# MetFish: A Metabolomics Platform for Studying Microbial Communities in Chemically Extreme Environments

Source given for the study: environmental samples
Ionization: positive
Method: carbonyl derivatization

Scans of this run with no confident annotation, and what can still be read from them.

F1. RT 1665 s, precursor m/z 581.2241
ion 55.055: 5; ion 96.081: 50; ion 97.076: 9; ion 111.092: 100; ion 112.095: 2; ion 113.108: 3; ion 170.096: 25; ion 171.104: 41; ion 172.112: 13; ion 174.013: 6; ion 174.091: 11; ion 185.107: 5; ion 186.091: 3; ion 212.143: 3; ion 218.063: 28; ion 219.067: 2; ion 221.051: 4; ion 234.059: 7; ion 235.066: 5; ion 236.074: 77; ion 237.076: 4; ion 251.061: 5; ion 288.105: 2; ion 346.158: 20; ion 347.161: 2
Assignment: Likely formula C30H36N4O4S2 ([M+H]+, ion C30H37N4O4S2+). (p = 0.81).
Annotated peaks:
- m/z 235.066 C10H11N4OS+
- m/z 234.059 C12H12NO2S+
- m/z 221.051 C9H9N4OS+
- m/z 218.063 C12H12NOS+
- m/z 185.107 C12H13N2+
- m/z 172.112 C12H14N+
- m/z 170.096 C12H12N+
- m/z 111.092 C6H11N2+
- m/z 97.076 C5H9N2+
- m/z 96.081 C6H10N+
- m/z 55.055 C4H7+

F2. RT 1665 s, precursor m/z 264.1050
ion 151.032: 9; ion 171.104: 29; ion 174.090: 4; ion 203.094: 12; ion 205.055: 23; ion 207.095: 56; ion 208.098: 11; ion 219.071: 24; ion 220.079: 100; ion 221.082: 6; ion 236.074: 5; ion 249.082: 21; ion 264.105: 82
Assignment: Likely calcium adduct ion: CaC16H18N+. (p = 0.54)

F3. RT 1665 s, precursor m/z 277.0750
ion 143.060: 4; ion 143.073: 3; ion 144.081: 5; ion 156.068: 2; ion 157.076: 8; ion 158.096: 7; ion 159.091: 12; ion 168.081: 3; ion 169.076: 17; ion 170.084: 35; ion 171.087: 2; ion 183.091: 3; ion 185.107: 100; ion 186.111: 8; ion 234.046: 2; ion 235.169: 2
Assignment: Likely calcium adduct ion: CaC14H13N4+. (p = 0.53)
